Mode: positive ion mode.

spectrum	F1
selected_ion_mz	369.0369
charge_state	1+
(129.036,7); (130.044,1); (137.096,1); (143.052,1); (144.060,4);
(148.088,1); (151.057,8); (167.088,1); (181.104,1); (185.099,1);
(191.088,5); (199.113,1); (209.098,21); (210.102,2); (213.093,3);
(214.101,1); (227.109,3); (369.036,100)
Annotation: Ranked ion formulas (unconfirmed): C16H18O4PS2+, score 0.17; C17H18ClO3S2+, score 0.09. Eluted at 227 s.

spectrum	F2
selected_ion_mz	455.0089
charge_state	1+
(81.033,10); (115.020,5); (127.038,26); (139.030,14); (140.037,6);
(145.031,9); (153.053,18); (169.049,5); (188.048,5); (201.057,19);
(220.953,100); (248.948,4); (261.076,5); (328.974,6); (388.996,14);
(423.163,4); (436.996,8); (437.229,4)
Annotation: By mass alone: 153.053 C8H9O3+, 127.038 C6H7O3+, 81.033 C5H5O+. Eluted at 274 s.

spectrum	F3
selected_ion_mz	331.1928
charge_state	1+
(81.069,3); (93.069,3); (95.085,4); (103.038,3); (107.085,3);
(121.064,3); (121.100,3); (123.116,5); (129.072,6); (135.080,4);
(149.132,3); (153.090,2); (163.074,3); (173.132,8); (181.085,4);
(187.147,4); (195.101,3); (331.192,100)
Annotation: Ranked ion formulas (unconfirmed): C17H31O4S+, score 0.66. If right, neutral C17H30O4S, [M+H]+. Assuming C17H31O4S+: main product ions: 195.101 C11H15O3+, 187.147 C14H19+, 181.085 C10H13O3+, 173.132 C13H17+, 163.074 C10H11O2+, 153.090 C9H13O2+, 149.132 C11H17+, 135.080 C9H11O+, 129.072 C7H13S+, 123.116 C9H15+, 121.100 C9H13+, 121.064 C8H9O+, 107.085 C8H11+, 103.038 C4H7O3+, 95.085 C7H11+, 93.069 C7H9+, 81.069 C6H9+. Eluted at 252 s.

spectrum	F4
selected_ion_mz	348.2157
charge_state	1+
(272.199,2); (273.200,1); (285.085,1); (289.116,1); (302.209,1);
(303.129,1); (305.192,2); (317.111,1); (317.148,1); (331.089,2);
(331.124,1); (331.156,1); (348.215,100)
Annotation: Tentative composition C20H30NO4+. Eluted at 245 s.

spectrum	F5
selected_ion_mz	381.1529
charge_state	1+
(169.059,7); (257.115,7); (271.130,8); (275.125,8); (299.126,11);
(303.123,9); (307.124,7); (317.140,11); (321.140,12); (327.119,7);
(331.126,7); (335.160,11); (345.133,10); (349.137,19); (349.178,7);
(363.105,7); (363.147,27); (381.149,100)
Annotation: By mass alone: 169.059 C7H9N2O3+. Eluted at 245 s.

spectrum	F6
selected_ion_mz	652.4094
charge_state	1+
(71.881,4); (87.043,13) = C4H7O2+; (89.059,100) = C4H9O2+ from *CCOCCO; (133.085,97) = C6H13O3+ from *CCOCCOCCO; (177.111,23) = C8H17O4+ from *CCOCCOCCOCCO;
(211.940,4); (230.781,3); (464.248,4); (519.824,3); (552.440,3)
Annotation: Likely HO-PEG14-OH, OCCOCCOCCOCCOCCOCCOCCOCCOCCOCCOCCOCCOCCOCCO (C28H58O15, [M+NH4]+). Class: Organooxygen compounds. Eluted at 257 s.
Chance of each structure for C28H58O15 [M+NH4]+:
  85% HO-PEG14-OH, OCCOCCOCCOCCOCCOCCOCCOCCOCCOCCOCCOCCOCCOCCO
  15% none of these

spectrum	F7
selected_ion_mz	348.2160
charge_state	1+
(316.189,11) = C19H26NO3+ (CH4O lost); (317.192,2); (317.893,1); (348.215,100) = precursor
Annotation: Tentative composition C20H30NO4+. Eluted at 252 s.

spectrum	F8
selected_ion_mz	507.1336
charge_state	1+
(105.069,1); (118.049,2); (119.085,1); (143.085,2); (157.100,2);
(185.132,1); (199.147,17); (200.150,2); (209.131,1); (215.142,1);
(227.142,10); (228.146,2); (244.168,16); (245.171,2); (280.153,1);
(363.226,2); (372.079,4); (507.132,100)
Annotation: By mass alone: 157.100 C12H13+, 143.085 C11H11+, 118.049 C4H8NO3+. Eluted at 240 s.

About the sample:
Source given for the study: environmental samples
MS platform: LTQ Orbitrap Elite
Material: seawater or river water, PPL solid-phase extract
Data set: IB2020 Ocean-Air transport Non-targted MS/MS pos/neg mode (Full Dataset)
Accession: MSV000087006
